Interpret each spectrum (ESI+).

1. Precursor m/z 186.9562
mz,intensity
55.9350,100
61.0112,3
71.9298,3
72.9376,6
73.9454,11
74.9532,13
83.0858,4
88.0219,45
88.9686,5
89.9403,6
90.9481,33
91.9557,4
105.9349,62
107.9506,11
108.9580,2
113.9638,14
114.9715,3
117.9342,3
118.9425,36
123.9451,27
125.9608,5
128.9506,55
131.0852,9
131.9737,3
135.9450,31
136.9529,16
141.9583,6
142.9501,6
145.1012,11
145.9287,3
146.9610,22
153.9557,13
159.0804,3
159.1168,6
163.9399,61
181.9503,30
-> Likely inorganic or metal-containing ion. RT 2.8 min.

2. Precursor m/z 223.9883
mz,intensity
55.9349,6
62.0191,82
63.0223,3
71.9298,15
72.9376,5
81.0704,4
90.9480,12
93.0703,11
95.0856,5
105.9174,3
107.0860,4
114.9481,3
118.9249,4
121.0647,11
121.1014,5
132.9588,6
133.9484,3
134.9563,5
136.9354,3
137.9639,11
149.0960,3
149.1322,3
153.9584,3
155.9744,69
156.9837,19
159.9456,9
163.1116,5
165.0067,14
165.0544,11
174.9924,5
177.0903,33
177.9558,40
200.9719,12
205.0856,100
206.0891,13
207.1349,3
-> Probably not a sample metabolite as such: iron adduct ion, FeC10H9ONa+. RT 2.8 min.

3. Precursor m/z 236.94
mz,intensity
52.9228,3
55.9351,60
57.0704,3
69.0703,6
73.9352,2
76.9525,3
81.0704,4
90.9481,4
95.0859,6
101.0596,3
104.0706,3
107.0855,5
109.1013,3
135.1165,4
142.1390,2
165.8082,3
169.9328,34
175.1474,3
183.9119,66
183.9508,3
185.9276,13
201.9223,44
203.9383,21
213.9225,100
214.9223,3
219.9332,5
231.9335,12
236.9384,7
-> Likely inorganic or metal-containing ion. RT 2.9 min.

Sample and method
Organism or sample type: Euphorbiaceae
MS platform: Q-Exactive Plus
Preparation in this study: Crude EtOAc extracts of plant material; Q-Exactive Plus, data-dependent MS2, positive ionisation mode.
Material: plant crude extract
Method: Q-Exactive Plus, ddMS2, positive mode
Extract: ethyl acetate
Setting: New Caledonia
Data set: New Caledonian Euphorbiaceae part1
MassIVE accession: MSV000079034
